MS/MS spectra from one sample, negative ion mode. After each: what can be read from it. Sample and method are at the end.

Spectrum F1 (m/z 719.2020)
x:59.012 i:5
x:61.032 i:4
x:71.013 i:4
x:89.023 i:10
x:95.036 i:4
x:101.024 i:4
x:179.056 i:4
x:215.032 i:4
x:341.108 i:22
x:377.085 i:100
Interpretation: Formula candidates: C24H40N4O19P-, score 0.64. Under C24H40N4O19P-: fragments: 341.108 C6H22N4O10P-, 215.032 C7H7N2O6-. CE 27.5.

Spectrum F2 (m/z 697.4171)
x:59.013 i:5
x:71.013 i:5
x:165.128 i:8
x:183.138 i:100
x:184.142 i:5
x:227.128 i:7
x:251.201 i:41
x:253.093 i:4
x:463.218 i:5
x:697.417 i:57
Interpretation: Tentative composition C37H61O12-. Estimated probability 0.55. CE 27.5.
Structure candidates for C36H60O10 [M+HCOO]-, most likely first: CC(C)(O)C1CCC(C)(C2C(O)CC3(C)C4CC(OC5OC(CO)C(O)C(O)C5O)C5C(C)(C)C(O)CCC56CC46CCC23C)O1 (0.08); CC(C)(O)C1CCC(C)(C2C(O)CC3(C)C4CC(O)C5C(C)(C)C(OC6OC(CO)C(O)C(O)C6O)CCC56CC46CCC23C)O1 (0.05); none of these (0.87)
Peaks: m/z 183.138 C11H19O2-; m/z 227.128 C12H19O4-; m/z 251.201 C16H27O2-; m/z 253.093 C9H17O8-; m/z 463.218 C21H35O11-; m/z 697.417 precursor

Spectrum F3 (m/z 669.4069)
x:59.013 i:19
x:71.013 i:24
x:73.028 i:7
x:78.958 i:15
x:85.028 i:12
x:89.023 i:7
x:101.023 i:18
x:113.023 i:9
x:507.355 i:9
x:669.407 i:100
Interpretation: Mass differences fit C6H10O5 to 507.355. Formula candidates: C33H57N4O10-, score 0.15. CE 27.5.

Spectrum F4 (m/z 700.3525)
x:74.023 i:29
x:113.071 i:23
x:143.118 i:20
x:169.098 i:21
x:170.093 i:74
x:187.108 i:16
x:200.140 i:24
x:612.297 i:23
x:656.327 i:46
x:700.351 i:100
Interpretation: No annotation. CE 27.5.

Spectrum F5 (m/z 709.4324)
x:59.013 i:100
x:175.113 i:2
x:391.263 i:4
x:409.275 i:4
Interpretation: Formula candidates: C43H57N4O5-, score 0.11. CE 27.5.

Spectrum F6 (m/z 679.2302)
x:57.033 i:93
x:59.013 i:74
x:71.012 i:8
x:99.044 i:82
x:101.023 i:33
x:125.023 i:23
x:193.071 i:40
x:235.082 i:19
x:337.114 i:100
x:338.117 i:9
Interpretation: Formula candidates: C26H39N4O17-, score 0.13. CE 27.5.

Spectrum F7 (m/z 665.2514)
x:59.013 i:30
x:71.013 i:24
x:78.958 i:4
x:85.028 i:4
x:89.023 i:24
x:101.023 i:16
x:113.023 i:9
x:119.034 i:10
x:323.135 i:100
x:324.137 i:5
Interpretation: Formula candidates: C26H41N4O16-, score 0.42. CE 27.5.

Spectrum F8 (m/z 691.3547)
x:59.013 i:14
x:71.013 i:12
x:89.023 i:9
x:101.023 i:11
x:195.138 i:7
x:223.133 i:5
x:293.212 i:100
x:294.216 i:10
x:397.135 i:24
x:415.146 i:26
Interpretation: Tentative composition C33H55O15-. Estimated probability 0.80. CE 27.5.
Peaks: m/z 195.138 C12H19O2-; m/z 223.133 C13H19O3-; m/z 293.212 C18H29O3-; m/z 397.135 C15H25O12-; m/z 415.146 C15H27O13-

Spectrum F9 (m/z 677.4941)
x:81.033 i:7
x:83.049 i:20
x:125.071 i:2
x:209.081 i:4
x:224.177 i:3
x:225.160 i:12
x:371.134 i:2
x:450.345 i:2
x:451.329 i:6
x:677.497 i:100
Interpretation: Tentative composition C36H65N6O6-. Estimated probability 0.81. CE 27.5.
Peaks: m/z 81.033 C3H3N3-•; m/z 224.177 C12H22N3O-; m/z 225.160 C12H21N2O2-; m/z 450.345 C24H44N5O3-; m/z 451.329 C24H43N4O4-; m/z 677.497 precursor

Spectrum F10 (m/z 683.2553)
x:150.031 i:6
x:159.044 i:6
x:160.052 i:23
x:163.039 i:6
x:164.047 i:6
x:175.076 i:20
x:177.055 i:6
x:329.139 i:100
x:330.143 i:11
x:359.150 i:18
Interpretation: Mass differences fit C12H20O10 to 359.150. Fragments with one fitting formula: 150.031 C6H4N3O2-. CE 27.5.

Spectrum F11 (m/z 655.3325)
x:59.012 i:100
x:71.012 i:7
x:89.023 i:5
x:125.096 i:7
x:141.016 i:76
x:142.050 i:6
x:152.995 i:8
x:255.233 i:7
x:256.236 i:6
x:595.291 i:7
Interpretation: Tentative composition C33H51O13-. The call may need more than this one scan. CE 27.5.

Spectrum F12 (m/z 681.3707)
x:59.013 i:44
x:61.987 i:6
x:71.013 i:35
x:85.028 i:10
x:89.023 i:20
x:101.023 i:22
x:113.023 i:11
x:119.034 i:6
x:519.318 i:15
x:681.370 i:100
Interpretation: Mass differences fit C6H10O5 to 519.318. CE 27.5.

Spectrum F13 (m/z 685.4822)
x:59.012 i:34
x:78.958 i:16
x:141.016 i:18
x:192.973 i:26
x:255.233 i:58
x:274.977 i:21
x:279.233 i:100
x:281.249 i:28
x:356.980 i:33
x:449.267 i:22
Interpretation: Tentatively CCCCCCCC=CCCCCCCCC(=O)OCC(COP(=O)(O)OC)OC(=O)CCCCCCCC=CCCCCCCC or a related isomer (C38H71O8P, [M-H]-). Class: Glycerophospholipids. Estimated probability 0.52. CE 27.5.
Structure candidates for C38H71O8P [M-H]-, most likely first: CCCCCC=CCC=CCCCCCCCC(=O)OCC(COP(=O)(O)OC)OC(=O)CCCCCCCCCCCCCCC (in silico) (0.13); CCCCCCC=CCCCCCCCC(=O)OCC(COP(=O)(O)OC)OC(=O)CCCCCCCC=CCCCCCCCC (0.11); CCCCCCCC=CCCCCCCCC(=O)OCC(COP(=O)(O)OC)OC(=O)CCCCCCCC=CCCCCCCC (0.04); none of these (0.72)
Peaks: m/z 255.233 C16H31O2-; m/z 279.233 C18H31O2-; m/z 281.249 C18H33O2-; m/z 449.267 C22H42O7P-

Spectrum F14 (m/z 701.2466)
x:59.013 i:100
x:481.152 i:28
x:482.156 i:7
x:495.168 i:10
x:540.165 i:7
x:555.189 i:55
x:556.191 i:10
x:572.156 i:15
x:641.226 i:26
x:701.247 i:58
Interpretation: Mass differences fit C2H4O2 to 641.226, C6H10O4 to 555.189. Formula candidates: C33H38FN4O12-, score 0.87. If right, neutral C33H39FN4O12, [M-H]-. Under C33H38FN4O12-: fragments: 641.226 C31H34FN4O10-, 572.156 C31H26NO10-. CE 27.5.

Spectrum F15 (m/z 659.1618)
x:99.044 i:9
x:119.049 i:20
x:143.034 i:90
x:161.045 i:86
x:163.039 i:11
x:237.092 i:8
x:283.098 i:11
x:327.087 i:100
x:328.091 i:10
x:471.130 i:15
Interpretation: Formula candidates: C32H27N4O12-, score 0.10. CE 27.5.

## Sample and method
Source given for the study: Polygonatum cyrtonema
Mass spectrometer: Q Exactive
Dataset: Reference metabolome of Polygonatum cyrtonema, several tissues, redundant spectra removed
